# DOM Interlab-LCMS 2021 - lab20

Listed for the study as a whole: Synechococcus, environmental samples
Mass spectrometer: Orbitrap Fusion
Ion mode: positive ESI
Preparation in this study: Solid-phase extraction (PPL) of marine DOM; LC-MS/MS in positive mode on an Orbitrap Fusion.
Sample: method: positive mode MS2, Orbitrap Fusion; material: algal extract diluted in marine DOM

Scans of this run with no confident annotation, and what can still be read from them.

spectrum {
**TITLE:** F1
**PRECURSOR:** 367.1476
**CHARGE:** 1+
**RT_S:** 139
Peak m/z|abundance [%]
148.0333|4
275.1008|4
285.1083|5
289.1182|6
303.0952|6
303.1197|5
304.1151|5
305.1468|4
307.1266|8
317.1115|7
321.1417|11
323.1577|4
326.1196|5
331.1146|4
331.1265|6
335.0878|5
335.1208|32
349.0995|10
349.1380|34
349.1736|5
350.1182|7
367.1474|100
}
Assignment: Tentative composition C17H23N2O7+. This scan alone may not settle the call. Confidence 0.80.
Peak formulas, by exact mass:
m/z 275.1008 C14H15N2O4+ (loss of C3H8O3)
m/z 303.0952 C15H15N2O5+ (loss of C2H8O2)
m/z 304.1151 C16H18NO5+ (loss of CH5NO2)
m/z 305.1468 C16H21N2O4+ (loss of CH2O3)
m/z 307.1266 C15H19N2O5+ (loss of C2H4O2)
m/z 317.1115 C16H17N2O5+ (loss of CH6O2)
m/z 321.1417 C16H21N2O5+ (loss of CH2O2)
m/z 323.1577 C16H23N2O5+ (loss of CO2)
m/z 326.1196 C15H20NO7+ (loss of C2H3N)
m/z 331.1265 C17H19N2O5+ (loss of 2 H2O)
m/z 335.1208 C16H19N2O6+ (loss of CH4O)
m/z 367.1474 precursor

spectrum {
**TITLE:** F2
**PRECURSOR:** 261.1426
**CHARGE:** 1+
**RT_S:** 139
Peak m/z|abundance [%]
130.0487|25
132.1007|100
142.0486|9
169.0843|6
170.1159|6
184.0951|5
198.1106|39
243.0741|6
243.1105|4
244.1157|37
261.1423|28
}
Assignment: Tentatively gamma-Glutamylleucine, CC(C)CC(NC(=O)CCC(N)C(=O)O)C(=O)O or a related isomer (C11H20N2O5, [M+H]+). Likely class: Carboxylic acids and derivatives. Confidence 0.66.
Chance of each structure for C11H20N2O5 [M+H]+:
gamma-Glutamylleucine, CC(C)CC(NC(=O)CCC(N)C(=O)O)C(=O)O 0.66
gamma-Glu-Ile, CCC(C)C(NC(=O)CCC(N)C(=O)O)C(=O)O 0.09
none of these 0.25
Peak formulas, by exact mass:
m/z 130.0487 C5H8NO3+ (loss of C6H13NO2)
m/z 132.1007 C6H14NO2+ (loss of C5H7NO3)
m/z 142.0486 C6H8NO3+ (loss of C5H13NO2)
m/z 169.0843 C9H13O3+ (loss of C2H8N2O2)
m/z 170.1159 C9H16NO2+ (loss of C2H5NO3)
m/z 184.0951 C9H14NO3+ (loss of C2H7NO2)
m/z 198.1106 C10H16NO3+ (loss of CH5NO2)
m/z 244.1157 C11H18NO5+ (loss of NH3)
m/z 261.1423 precursor

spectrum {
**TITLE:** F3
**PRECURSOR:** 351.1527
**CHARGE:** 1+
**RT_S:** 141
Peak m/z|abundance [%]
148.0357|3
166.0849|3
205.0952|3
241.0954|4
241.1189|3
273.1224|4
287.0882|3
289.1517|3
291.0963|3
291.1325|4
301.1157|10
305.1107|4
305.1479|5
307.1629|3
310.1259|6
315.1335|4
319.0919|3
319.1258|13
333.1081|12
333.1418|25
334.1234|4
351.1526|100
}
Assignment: Tentative composition C17H23N2O6+. Confidence 0.85.
Peak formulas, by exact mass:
m/z 166.0849 C9H12NO2+ (loss of C8H11NO4)
m/z 205.0952 C11H13N2O2+ (loss of C6H10O4)
m/z 241.0954 C14H13N2O2+ (loss of C3H10O4)
m/z 287.0882 C16H15O5+ (loss of CH8N2O)
m/z 289.1517 C16H21N2O3+ (loss of CH2O3)
m/z 291.1325 C15H19N2O4+ (loss of C2H4O2)
m/z 301.1157 C16H17N2O4+ (loss of CH6O2)
m/z 305.1107 C15H17N2O5+ (loss of C2H6O)
m/z 305.1479 C16H21N2O4+ (loss of CH2O2)
m/z 307.1629 C16H23N2O4+ (loss of CO2)
m/z 310.1259 C15H20NO6+ (loss of C2H3N)
m/z 319.1258 C16H19N2O5+ (loss of CH4O)
m/z 333.1418 C17H21N2O5+ (loss of H2O)
m/z 351.1526 precursor

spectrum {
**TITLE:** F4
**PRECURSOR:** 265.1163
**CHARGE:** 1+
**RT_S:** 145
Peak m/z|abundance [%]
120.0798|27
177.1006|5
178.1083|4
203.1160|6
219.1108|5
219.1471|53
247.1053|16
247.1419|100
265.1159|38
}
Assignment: Ion formula C13H17N2O4+; adduct and structure open. This scan alone may not settle the call.

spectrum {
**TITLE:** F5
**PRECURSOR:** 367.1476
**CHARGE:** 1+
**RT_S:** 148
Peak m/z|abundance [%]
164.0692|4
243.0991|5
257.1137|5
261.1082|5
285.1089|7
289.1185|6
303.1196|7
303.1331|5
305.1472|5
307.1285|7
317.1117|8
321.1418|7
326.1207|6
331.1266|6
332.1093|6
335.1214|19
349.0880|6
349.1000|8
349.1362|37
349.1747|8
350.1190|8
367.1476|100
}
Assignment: Tentative composition C17H23N2O7+. Confidence 0.68.
Peak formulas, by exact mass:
m/z 164.0692 C9H10NO2+
m/z 243.0991 C15H15O3+ (loss of C2H8N2O4)
m/z 305.1472 C16H21N2O4+ (loss of CH2O3)
m/z 321.1418 C16H21N2O5+ (loss of CH2O2)
m/z 326.1207 C15H20NO7+ (loss of C2H3N)
m/z 331.1266 C17H19N2O5+ (loss of 2 H2O)
m/z 332.1093 C17H18NO6+ (loss of H2O + NH3)
m/z 335.1214 C16H19N2O6+ (loss of CH4O)
m/z 349.1362 C17H21N2O6+ (loss of H2O)
m/z 367.1476 precursor

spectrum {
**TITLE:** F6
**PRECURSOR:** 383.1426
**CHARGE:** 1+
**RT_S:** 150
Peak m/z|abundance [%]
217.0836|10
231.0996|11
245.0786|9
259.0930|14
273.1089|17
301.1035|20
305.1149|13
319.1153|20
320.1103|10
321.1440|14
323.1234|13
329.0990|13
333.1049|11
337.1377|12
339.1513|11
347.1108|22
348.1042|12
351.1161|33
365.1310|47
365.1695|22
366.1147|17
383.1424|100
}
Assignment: Ion C17H23N2O8+, likely [M+H]+ of C17H22N2O8; structure open. This scan alone may not settle the call. Confidence 0.80.
Peak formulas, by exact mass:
m/z 217.0836 C13H13O3+ (loss of C4H10N2O5)
m/z 231.0996 C14H15O3+ (loss of C3H8N2O5)
m/z 245.0786 C14H13O4+ (loss of C3H10N2O4)
m/z 273.1089 C16H17O4+ (loss of CH6N2O4)
m/z 320.1103 C16H18NO6+ (loss of CH5NO2)
m/z 333.1049 C16H17N2O6+ (loss of CH6O2)
m/z 337.1377 C16H21N2O6+ (loss of CH2O2)
m/z 339.1513 C16H23N2O6+ (loss of CO2)
m/z 348.1042 C17H18NO7+ (loss of H2O + NH3)
m/z 351.1161 C16H19N2O7+ (loss of CH4O)
m/z 365.1310 C17H21N2O7+ (loss of H2O)
m/z 366.1147 C17H20NO8+ (loss of NH3)
m/z 383.1424 precursor

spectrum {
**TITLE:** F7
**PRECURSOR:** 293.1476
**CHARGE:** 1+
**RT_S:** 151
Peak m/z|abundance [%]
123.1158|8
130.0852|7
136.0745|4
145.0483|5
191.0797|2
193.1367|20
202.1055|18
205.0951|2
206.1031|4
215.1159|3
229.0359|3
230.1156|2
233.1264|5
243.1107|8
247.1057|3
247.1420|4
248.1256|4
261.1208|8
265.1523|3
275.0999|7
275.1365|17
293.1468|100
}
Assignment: Tentative composition C15H21N2O4+. Possibly formed in the source. Confidence 0.84.
Peak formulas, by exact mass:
m/z 123.1158 C9H15+ (loss of C6H6N2O4)
m/z 130.0852 C6H12NO2+ (loss of C9H9NO2)
m/z 136.0745 C8H10NO+ (loss of C7H11NO3)
m/z 145.0483 C6H9O4+ (loss of C9H12N2)
m/z 191.0797 C10H11N2O2+ (loss of C5H10O2)
m/z 202.1055 C9H16NO4+ (loss of C6H5N)
m/z 205.0951 C11H13N2O2+ (loss of C4H8O2)
m/z 206.1031 C11H14N2O2+•
m/z 215.1159 C13H15N2O+ (loss of C2H6O3)
m/z 230.1156 C14H16NO2+ (loss of CH5NO2)
m/z 233.1264 C13H17N2O2+ (loss of C2H4O2)
m/z 243.1107 C14H15N2O2+ (loss of CH6O2)
m/z 247.1057 C13H15N2O3+ (loss of C2H6O)
m/z 247.1420 C14H19N2O2+ (loss of CH2O2)
m/z 248.1256 C14H18NO3+ (loss of CH3NO)
m/z 261.1208 C14H17N2O3+ (loss of CH4O)
m/z 265.1523 C14H21N2O3+ (loss of CO)
m/z 275.1365 C15H19N2O3+ (loss of H2O)
m/z 293.1468 precursor

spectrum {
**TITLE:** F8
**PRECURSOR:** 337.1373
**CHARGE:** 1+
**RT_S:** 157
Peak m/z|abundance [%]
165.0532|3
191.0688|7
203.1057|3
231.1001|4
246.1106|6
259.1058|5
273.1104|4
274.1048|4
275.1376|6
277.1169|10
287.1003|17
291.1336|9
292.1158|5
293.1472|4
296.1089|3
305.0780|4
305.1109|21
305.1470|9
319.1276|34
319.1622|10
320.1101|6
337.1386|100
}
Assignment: Mass differences fit NH3 to 320.1101, CH4O to 305.1109, CH3NO to 292.1158, C2H4O2 to 277.1169.

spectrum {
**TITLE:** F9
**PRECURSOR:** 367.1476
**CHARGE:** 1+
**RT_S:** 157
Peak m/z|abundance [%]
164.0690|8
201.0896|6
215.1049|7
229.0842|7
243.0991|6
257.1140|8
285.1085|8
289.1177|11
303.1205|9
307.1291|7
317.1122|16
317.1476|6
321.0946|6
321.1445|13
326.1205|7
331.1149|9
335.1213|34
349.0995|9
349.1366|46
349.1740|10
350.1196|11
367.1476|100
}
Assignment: Ion C17H23N2O7+, likely [M+H]+ of C17H22N2O7; structure open. Confidence 0.77.
Peak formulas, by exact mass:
m/z 164.0690 C9H10NO2+
m/z 201.0896 C13H13O2+ (loss of C4H10N2O5)
m/z 215.1049 C14H15O2+ (loss of C3H8N2O5)
m/z 229.0842 C14H13O3+ (loss of C3H10N2O4)
m/z 243.0991 C15H15O3+ (loss of C2H8N2O4)
m/z 321.0946 C16H17O7+ (loss of CH6N2)
m/z 326.1205 C15H20NO7+ (loss of C2H3N)
m/z 335.1213 C16H19N2O6+ (loss of CH4O)
m/z 349.1366 C17H21N2O6+ (loss of H2O)
m/z 350.1196 C17H20NO7+ (loss of NH3)
m/z 367.1476 precursor

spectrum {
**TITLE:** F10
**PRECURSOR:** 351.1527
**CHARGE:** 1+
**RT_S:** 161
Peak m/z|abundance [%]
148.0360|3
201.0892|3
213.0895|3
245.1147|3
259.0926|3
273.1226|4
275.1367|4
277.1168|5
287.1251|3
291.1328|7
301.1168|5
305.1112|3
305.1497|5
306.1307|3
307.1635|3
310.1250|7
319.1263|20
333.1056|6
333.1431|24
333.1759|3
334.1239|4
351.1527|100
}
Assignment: Ion formula C17H23N2O6+; adduct and structure open. This scan alone may not settle the call. Confidence 0.96.
Peak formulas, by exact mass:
m/z 201.0892 C13H13O2+ (loss of C4H10N2O4)
m/z 213.0895 C14H13O2+ (loss of C3H10N2O4)
m/z 245.1147 C15H17O3+ (loss of C2H6N2O3)
m/z 275.1367 C15H19N2O3+ (loss of C2H4O3)
m/z 277.1168 C14H17N2O4+ (loss of C3H6O2)
m/z 301.1168 C16H17N2O4+ (loss of CH6O2)
m/z 305.1112 C15H17N2O5+ (loss of C2H6O)
m/z 306.1307 C16H20NO5+ (loss of CH3NO)
m/z 307.1635 C16H23N2O4+ (loss of CO2)
m/z 310.1250 C15H20NO6+ (loss of C2H3N)
m/z 319.1263 C16H19N2O5+ (loss of CH4O)
m/z 351.1527 precursor

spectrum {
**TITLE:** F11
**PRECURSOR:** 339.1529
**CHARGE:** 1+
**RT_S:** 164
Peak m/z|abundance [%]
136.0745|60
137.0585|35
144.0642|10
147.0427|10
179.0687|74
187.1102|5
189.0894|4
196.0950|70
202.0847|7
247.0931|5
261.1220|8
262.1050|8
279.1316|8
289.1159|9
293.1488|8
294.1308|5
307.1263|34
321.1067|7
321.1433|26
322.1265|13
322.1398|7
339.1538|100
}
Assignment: Tentatively COC(=O)C(N)CCC(=O)NC(Cc1ccc(O)cc1)C(=O)OC or a related isomer (C16H22N2O6, [M+H]+). Likely class: Carboxylic acids and derivatives. Confidence 0.52.
Chance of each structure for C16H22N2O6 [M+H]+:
COC(=O)C(N)CCC(=O)NC(Cc1ccc(O)cc1)C(=O)OC 0.27
none of these 0.73
Peak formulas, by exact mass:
m/z 136.0745 C8H10NO+
m/z 137.0585 C8H9O2+
m/z 144.0642 C6H10NO3+ (loss of C10H13NO3)
m/z 147.0427 C9H7O2+ (loss of C7H16N2O4)
m/z 179.0687 C10H11O3+ (loss of C6H12N2O3)
m/z 187.1102 C13H15O+ (loss of C3H8N2O5)
m/z 189.0894 C12H13O2+ (loss of C4H10N2O4)
m/z 196.0950 C10H14NO3+ (loss of C6H9NO3)
m/z 202.0847 C12H12NO2+ (loss of C4H11NO4)
m/z 261.1220 C14H17N2O3+ (loss of C2H6O3)
m/z 262.1050 C14H16NO4+ (loss of C2H7NO2)
m/z 279.1316 C14H19N2O4+ (loss of C2H4O2)
m/z 289.1159 C15H17N2O4+ (loss of CH6O2)
m/z 294.1308 C15H20NO5+ (loss of CH3NO)
m/z 307.1263 C15H19N2O5+ (loss of CH4O)
m/z 322.1265 C16H20NO6+ (loss of NH3)
m/z 339.1538 precursor

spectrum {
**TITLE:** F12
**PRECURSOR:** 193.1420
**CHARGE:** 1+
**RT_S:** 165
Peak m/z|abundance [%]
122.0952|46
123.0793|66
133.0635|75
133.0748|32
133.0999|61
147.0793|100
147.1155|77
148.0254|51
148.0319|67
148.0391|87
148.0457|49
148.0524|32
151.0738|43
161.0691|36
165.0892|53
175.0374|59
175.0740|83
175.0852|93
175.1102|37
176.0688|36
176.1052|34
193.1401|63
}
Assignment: Low-mass fragments fit 133.0748 C8H9N2+, 122.0952 C8H12N+.

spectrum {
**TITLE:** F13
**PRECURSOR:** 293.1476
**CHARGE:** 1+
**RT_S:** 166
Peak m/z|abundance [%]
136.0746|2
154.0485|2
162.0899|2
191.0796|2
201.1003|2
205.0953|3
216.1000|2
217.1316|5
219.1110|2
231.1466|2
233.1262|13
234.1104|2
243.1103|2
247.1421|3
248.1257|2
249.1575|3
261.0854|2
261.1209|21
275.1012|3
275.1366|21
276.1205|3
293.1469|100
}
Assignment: Ion formula C15H21N2O4+; adduct and structure open. This scan alone may not settle the call. Confidence 0.97.
Peak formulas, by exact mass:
m/z 136.0746 C8H10NO+ (loss of C7H11NO3)
m/z 154.0485 C7H8NO3+ (loss of C8H13NO)
m/z 162.0899 C10H12NO+ (loss of C5H9NO3)
m/z 191.0796 C10H11N2O2+ (loss of C5H10O2)
m/z 201.1003 C12H13N2O+ (loss of C3H8O3)
m/z 205.0953 C11H13N2O2+ (loss of C4H8O2)
m/z 216.1000 C13H14NO2+ (loss of C2H7NO2)
m/z 217.1316 C13H17N2O+ (loss of C2H4O3)
m/z 219.1110 C12H15N2O2+ (loss of C3H6O2)
m/z 231.1466 C14H19N2O+ (loss of CH2O3)
m/z 233.1262 C13H17N2O2+ (loss of C2H4O2)
m/z 234.1104 C13H16NO3+ (loss of C2H5NO)
m/z 243.1103 C14H15N2O2+ (loss of CH6O2)
m/z 247.1421 C14H19N2O2+ (loss of CH2O2)
m/z 248.1257 C14H18NO3+ (loss of CH3NO)
m/z 249.1575 C14H21N2O2+ (loss of CO2)
m/z 261.1209 C14H17N2O3+ (loss of CH4O)
m/z 275.1366 C15H19N2O3+ (loss of H2O)
m/z 276.1205 C15H18NO4+ (loss of NH3)
m/z 293.1469 precursor

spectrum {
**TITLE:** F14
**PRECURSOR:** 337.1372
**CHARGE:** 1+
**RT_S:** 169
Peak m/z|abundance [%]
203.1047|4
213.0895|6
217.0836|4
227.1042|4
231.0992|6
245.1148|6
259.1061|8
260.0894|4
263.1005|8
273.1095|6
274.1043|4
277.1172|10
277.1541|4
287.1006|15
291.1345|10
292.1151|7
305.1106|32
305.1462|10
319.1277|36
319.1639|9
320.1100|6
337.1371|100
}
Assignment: Ion formula C16H21N2O6+; adduct and structure open. Confidence 0.99.
Peak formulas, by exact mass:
m/z 203.1047 C13H15O2+ (loss of C3H6N2O4)
m/z 213.0895 C14H13O2+ (loss of C2H8N2O4)
m/z 217.0836 C13H13O3+ (loss of C3H8N2O3)
m/z 227.1042 C15H15O2+ (loss of CH6N2O4)
m/z 231.0992 C14H15O3+ (loss of C2H6N2O3)
m/z 245.1148 C15H17O3+ (loss of CH4N2O3)
m/z 259.1061 C14H15N2O3+ (loss of C2H6O3)
m/z 260.0894 C14H14NO4+ (loss of C2H7NO2)
m/z 263.1005 C13H15N2O4+ (loss of C3H6O2)
m/z 274.1043 C15H16NO4+ (loss of CH5NO2)
m/z 287.1006 C15H15N2O4+ (loss of CH6O2)
m/z 292.1151 C15H18NO5+ (loss of CH3NO)
m/z 305.1106 C15H17N2O5+ (loss of CH4O)
m/z 320.1100 C16H18NO6+ (loss of NH3)
m/z 337.1371 precursor

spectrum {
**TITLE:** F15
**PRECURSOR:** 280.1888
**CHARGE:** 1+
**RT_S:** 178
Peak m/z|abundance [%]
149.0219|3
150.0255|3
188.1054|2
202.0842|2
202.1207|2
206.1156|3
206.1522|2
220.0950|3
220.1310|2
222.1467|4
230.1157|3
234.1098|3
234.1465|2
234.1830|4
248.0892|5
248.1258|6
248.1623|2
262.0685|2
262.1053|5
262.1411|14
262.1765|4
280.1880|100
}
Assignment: Tentative composition C16H26NO3+.

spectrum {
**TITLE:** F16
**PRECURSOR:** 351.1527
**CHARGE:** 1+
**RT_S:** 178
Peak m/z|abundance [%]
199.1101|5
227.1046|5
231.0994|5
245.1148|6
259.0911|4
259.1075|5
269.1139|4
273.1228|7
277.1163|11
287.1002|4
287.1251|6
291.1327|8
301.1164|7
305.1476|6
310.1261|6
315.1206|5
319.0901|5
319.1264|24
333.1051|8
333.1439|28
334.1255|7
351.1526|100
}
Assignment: Ion formula C17H23N2O6+; adduct and structure open. Confidence 1.00.
Peak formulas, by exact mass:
m/z 199.1101 C14H15O+ (loss of C3H8N2O5)
m/z 227.1046 C15H15O2+ (loss of C2H8N2O4)
m/z 231.0994 C14H15O3+ (loss of C3H8N2O3)
m/z 245.1148 C15H17O3+ (loss of C2H6N2O3)
m/z 259.0911 C10H15N2O6+ (loss of C7H8)
m/z 277.1163 C14H17N2O4+ (loss of C3H6O2)
m/z 287.1002 C15H15N2O4+ (loss of C2H8O2)
m/z 301.1164 C16H17N2O4+ (loss of CH6O2)
m/z 305.1476 C16H21N2O4+ (loss of CH2O2)
m/z 310.1261 C15H20NO6+ (loss of C2H3N)
m/z 319.1264 C16H19N2O5+ (loss of CH4O)
m/z 334.1255 C17H20NO6+ (loss of NH3)
m/z 351.1526 precursor

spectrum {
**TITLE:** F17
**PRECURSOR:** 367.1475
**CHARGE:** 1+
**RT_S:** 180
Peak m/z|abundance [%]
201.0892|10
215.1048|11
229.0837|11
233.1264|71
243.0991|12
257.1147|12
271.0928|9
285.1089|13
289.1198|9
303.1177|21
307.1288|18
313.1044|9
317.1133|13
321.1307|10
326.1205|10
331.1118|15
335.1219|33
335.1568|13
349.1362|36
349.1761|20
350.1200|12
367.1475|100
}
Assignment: Ion C17H23N2O7+, likely [M+H]+ of C17H22N2O7; structure open. This scan alone may not settle the call. Confidence 0.79.
Peak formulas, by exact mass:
m/z 201.0892 C13H13O2+ (loss of C4H10N2O5)
m/z 215.1048 C14H15O2+ (loss of C3H8N2O5)
m/z 229.0837 C14H13O3+ (loss of C3H10N2O4)
m/z 233.1264 C13H17N2O2+ (loss of C4H6O5)
m/z 243.0991 C15H15O3+ (loss of C2H8N2O4)
m/z 257.1147 C16H17O3+ (loss of CH6N2O4)
m/z 326.1205 C15H20NO7+ (loss of C2H3N)
m/z 335.1219 C16H19N2O6+ (loss of CH4O)
m/z 349.1362 C17H21N2O6+ (loss of H2O)
m/z 350.1200 C17H20NO7+ (loss of NH3)
m/z 367.1475 precursor

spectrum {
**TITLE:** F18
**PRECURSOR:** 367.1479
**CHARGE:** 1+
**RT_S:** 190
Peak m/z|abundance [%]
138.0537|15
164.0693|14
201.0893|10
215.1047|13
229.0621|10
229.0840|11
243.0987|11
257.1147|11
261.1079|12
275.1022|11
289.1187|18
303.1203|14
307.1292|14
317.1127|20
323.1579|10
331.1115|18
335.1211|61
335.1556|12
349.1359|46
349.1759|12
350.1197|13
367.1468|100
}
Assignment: Ion C17H23N2O7+, likely [M+H]+ of C17H22N2O7; structure open. Confidence 0.81.
Peak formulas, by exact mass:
m/z 138.0537 C7H8NO2+
m/z 164.0693 C9H10NO2+
m/z 201.0893 C13H13O2+ (loss of C4H10N2O5)
m/z 215.1047 C14H15O2+ (loss of C3H8N2O5)
m/z 229.0840 C14H13O3+ (loss of C3H10N2O4)
m/z 243.0987 C15H15O3+ (loss of C2H8N2O4)
m/z 257.1147 C16H17O3+ (loss of CH6N2O4)
m/z 323.1579 C16H23N2O5+ (loss of CO2)
m/z 335.1211 C16H19N2O6+ (loss of CH4O)
m/z 349.1359 C17H21N2O6+ (loss of H2O)
m/z 350.1197 C17H20NO7+ (loss of NH3)
m/z 367.1468 precursor

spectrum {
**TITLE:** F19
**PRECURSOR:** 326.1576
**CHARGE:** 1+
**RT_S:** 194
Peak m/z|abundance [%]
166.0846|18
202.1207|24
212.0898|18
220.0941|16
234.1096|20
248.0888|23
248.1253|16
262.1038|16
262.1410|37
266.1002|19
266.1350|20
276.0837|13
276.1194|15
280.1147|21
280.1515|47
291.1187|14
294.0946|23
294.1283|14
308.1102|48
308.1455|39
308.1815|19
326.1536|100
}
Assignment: Mass differences fit H2O to 308.1455, CH2O2 to 280.1515, C2H6O to 280.1147, CH2O2 + H2O to 262.1410.

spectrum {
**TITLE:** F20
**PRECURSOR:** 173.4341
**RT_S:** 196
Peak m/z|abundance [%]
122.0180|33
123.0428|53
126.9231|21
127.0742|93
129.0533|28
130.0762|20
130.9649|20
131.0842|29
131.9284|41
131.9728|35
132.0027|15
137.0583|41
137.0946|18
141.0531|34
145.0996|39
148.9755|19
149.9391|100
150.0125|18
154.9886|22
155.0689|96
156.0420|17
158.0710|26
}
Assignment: Unknown.

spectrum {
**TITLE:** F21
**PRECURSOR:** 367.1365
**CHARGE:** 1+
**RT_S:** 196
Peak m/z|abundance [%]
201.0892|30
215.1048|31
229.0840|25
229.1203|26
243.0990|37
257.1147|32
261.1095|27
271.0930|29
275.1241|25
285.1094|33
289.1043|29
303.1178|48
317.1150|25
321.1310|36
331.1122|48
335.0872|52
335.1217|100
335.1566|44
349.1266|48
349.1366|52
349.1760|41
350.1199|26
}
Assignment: Ion C18H23O8+, likely [M+H]+ of C18H22O8; structure open.

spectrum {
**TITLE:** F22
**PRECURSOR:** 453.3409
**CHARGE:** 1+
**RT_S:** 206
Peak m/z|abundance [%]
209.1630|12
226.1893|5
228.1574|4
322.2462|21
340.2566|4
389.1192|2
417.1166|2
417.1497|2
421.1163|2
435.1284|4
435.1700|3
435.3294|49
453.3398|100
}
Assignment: Ion C24H45N4O4+, likely [M+H]+ of C24H44N4O4; structure open. Confidence 0.74.
Chance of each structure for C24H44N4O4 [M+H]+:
O=C1CCCCCNC(=O)CCCCCNC(=O)CCCCCNC(=O)CCCCCN1 0.34
CC1CCCC(=O)NCCCCCC(=O)NCCCCCC(=O)NCCCCCC(=O)N1 (in silico) 0.05
none of these 0.61
Peak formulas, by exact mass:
m/z 209.1630 C12H21N2O+
m/z 226.1893 C12H24N3O+
m/z 228.1574 C12H22NO3+
m/z 322.2462 C18H32N3O2+ (loss of C6H13NO2)
m/z 340.2566 C18H34N3O3+ (loss of C6H11NO)
m/z 435.3294 C24H43N4O3+ (loss of H2O)
m/z 453.3398 precursor
